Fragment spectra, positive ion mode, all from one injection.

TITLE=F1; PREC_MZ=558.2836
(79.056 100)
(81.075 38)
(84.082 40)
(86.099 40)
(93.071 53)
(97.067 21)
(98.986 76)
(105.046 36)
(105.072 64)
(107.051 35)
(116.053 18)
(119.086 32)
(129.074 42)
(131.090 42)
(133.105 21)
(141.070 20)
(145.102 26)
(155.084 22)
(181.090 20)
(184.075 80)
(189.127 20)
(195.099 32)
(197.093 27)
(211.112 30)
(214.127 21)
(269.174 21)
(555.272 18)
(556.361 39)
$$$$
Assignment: Small ions: 145.102 C11H13+, 141.070 C11H9+, 119.086 C9H11+. Formula: undetermined. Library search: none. RT 2.6 min.

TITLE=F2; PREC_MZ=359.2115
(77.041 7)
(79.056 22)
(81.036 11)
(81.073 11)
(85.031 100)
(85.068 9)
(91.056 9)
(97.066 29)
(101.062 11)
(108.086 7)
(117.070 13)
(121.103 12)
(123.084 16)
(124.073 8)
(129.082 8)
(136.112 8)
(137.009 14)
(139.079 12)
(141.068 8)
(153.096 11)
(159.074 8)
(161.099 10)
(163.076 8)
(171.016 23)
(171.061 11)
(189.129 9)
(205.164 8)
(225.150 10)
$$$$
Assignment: Small ions: 136.112 C9H14N+, 117.070 C9H9+. Formula: undetermined. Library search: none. RT 2.6 min.

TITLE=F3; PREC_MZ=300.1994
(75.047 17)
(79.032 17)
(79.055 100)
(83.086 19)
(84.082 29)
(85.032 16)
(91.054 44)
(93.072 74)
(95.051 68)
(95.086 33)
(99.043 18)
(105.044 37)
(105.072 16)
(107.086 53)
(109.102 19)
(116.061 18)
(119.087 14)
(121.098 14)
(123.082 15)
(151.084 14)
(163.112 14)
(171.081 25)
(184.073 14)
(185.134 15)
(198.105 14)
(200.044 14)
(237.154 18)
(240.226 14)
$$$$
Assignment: Tentative composition C16H30NO2S+. RT 2.6 min.

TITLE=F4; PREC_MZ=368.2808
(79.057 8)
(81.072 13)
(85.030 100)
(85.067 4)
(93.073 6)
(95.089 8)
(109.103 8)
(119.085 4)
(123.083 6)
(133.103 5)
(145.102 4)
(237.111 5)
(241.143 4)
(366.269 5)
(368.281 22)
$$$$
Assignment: Composition C21H38NO4+; not identified further. This scan alone may not settle the call. Some main peaks are unassigned, so the spectrum may be mixed. RT 2.6 min.

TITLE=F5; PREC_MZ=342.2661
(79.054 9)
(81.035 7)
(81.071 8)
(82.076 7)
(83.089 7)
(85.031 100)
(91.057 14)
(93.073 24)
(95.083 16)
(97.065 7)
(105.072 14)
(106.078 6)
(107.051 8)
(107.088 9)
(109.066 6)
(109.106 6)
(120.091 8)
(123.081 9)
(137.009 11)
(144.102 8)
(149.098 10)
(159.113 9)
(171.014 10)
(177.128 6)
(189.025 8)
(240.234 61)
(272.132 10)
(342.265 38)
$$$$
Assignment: Composition C19H36NO4+; not identified further. This scan alone may not settle the call. Some main peaks are unassigned, so the spectrum may be mixed. RT 2.6 min.

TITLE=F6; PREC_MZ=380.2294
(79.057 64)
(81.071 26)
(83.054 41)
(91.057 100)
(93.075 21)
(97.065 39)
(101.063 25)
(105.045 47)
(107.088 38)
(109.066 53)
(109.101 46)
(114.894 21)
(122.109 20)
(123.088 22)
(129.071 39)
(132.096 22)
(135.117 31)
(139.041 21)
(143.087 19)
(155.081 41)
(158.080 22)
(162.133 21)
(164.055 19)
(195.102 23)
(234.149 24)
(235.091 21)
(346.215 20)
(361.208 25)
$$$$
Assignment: Tentative composition C17H34NO8+. This scan alone may not settle the call. Some main peaks are unassigned, so the spectrum may be mixed. RT 2.7 min.

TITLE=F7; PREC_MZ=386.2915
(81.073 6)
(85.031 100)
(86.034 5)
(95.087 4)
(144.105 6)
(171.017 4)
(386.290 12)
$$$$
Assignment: Tentative composition C21H40NO5+. This scan alone may not settle the call. Some main peaks are unassigned, so the spectrum may be mixed. RT 2.7 min.

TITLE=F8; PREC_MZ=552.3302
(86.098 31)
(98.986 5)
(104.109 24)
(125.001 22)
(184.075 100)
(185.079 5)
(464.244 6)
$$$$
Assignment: Tentative composition C26H51NO9P+. This scan alone may not settle the call. (p = 0.75). RT 2.7 min.
Peaks: 464.244: C21H39NO8P+ (C5H12O lost)

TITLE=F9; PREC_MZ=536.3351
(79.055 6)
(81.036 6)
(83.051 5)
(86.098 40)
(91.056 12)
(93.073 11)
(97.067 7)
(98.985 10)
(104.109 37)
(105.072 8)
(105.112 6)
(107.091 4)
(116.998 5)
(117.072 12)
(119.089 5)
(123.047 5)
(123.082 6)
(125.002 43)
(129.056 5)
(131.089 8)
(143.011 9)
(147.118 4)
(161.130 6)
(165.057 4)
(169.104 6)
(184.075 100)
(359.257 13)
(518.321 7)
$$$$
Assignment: Tentative composition C26H51NO8P+. This ion alone may not settle the call. (p = 0.86). RT 2.7 min.
Peaks: 359.257: C23H35O3+; 147.118: C11H15+; 143.011: C2H8O5P+; 123.082: C8H11O+; 98.985: H4O4P+; 79.055: C6H7+

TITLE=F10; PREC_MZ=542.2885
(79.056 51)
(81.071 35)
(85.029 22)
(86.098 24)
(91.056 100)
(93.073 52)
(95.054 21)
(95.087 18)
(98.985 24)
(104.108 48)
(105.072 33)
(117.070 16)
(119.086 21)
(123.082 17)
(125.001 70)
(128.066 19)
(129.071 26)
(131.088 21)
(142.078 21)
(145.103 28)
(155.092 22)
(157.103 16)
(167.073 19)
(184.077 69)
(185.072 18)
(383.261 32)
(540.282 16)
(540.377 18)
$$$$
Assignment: Small ions: 155.092 C6H11N4O+, 119.086 C9H11+, 117.070 C9H9+, 104.108 C5H14NO+, 85.029 C4H5O2+, 81.071 C6H9+. Formula: undetermined. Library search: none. RT 2.7 min.

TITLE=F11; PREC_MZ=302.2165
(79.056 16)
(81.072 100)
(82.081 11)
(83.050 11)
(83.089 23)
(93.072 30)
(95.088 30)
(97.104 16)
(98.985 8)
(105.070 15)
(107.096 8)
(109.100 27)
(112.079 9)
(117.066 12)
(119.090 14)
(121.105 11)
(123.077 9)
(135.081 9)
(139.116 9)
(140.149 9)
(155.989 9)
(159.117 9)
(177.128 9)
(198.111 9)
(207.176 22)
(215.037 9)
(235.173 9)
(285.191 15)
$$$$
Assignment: Mass differences fit NH3 to 285.191. Small ions: 83.050 C5H7O+. Formula: undetermined. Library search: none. RT 2.7 min.

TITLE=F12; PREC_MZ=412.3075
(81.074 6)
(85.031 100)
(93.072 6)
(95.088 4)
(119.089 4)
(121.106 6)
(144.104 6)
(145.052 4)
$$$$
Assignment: Composition C23H42NO5+; not identified further. This scan alone may not settle the call. Some main peaks are unassigned, so the spectrum may be mixed. RT 2.7 min.

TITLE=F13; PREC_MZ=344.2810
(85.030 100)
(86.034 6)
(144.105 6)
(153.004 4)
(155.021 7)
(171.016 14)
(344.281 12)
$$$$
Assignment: Composition C19H38NO4+; not identified further. This scan alone may not settle the call. Some main peaks are unassigned, so the spectrum may be mixed. RT 2.7 min.

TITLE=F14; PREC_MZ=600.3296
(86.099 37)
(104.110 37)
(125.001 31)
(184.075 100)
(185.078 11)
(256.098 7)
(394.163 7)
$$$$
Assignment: Tentative composition C30H51NO9P+. This scan alone may not settle the call. RT 2.7 min.

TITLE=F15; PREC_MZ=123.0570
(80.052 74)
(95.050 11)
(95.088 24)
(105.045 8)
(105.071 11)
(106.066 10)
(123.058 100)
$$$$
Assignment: Tentative composition C4H12O2P+. Possibly formed in the source. RT 2.8 min.

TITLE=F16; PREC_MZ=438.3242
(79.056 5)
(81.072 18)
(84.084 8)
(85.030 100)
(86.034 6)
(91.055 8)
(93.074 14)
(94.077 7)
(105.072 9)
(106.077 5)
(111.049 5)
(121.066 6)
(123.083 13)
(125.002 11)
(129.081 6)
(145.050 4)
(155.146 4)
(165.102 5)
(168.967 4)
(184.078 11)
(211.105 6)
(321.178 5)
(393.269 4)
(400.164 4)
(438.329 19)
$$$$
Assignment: Composition C25H44NO5+; not identified further. This scan alone may not settle the call. Some main peaks are unassigned, so the spectrum may be mixed. RT 2.8 min.

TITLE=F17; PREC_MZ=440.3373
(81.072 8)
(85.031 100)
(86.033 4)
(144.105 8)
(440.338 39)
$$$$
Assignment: Composition C25H46NO5+; not identified further. This scan alone may not settle the call. Some main peaks are unassigned, so the spectrum may be mixed. RT 2.8 min.

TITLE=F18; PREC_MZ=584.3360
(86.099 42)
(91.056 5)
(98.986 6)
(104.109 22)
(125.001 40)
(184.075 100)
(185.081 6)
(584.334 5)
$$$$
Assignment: Tentative composition C30H51NO8P+. This scan alone may not settle the call. RT 2.8 min.

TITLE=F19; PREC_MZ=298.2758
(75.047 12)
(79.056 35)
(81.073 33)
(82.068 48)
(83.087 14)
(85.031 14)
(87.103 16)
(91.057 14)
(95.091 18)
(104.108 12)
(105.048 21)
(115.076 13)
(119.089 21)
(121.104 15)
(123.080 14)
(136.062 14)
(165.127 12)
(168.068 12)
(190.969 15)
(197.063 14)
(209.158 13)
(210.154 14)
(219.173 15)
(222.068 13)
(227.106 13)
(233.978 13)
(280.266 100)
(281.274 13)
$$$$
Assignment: Composition C18H36NO2+; not identified further. This scan alone may not settle the call. Some main peaks are unassigned, so the spectrum may be mixed. RT 2.8 min.

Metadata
Organism or sample type: Mus musculus
Instrument: maXis
Health: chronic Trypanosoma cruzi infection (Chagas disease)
Material: heart tissue
Title: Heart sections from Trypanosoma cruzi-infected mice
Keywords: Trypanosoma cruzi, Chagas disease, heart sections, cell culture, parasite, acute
